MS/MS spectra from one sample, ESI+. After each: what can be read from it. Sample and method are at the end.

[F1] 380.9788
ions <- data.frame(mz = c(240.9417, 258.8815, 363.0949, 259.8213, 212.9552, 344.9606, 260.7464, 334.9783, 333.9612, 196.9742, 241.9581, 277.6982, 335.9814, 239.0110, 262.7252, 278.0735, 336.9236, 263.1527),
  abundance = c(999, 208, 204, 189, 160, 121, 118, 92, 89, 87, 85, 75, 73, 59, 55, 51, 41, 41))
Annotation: Likely inorganic or metal-containing ion. It comes off at 1.1 min.

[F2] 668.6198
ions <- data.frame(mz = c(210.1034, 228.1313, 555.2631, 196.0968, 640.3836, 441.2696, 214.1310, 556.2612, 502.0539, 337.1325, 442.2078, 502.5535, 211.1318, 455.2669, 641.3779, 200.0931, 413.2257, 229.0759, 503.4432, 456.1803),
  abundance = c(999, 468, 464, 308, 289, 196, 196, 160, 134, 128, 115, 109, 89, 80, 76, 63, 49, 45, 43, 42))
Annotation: Tentative composition C41H82NO5+. Some main peaks are unassigned, so the spectrum may be mixed. It comes off at 12.4 min.

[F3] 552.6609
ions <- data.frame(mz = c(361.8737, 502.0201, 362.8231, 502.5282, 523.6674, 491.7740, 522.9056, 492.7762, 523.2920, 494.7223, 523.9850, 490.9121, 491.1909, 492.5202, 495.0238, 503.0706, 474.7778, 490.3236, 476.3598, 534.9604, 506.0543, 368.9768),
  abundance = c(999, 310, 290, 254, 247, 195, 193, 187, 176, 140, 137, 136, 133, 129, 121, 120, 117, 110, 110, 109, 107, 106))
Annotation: Likely inorganic or metal-containing ion. It comes off at 18.6 min.

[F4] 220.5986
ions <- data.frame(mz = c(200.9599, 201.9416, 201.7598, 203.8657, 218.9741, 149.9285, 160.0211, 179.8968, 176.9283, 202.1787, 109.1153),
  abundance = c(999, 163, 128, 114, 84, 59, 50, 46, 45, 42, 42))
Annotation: Likely inorganic or metal-containing ion. It comes off at 19.1 min.

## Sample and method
Sample origin: Fungi
Acquired on: amaZon X
Preparation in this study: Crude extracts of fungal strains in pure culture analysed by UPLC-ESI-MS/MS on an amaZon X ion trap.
Setting: root endosphere isolate
Method: UPLC-ESI-MS/MS, amaZon X
Material: crude extract of pure fungal culture
Data set: Metabolomics-based chemotaxonomy of root endophytic fungi - UPLC-ESI-MS/MS dataset
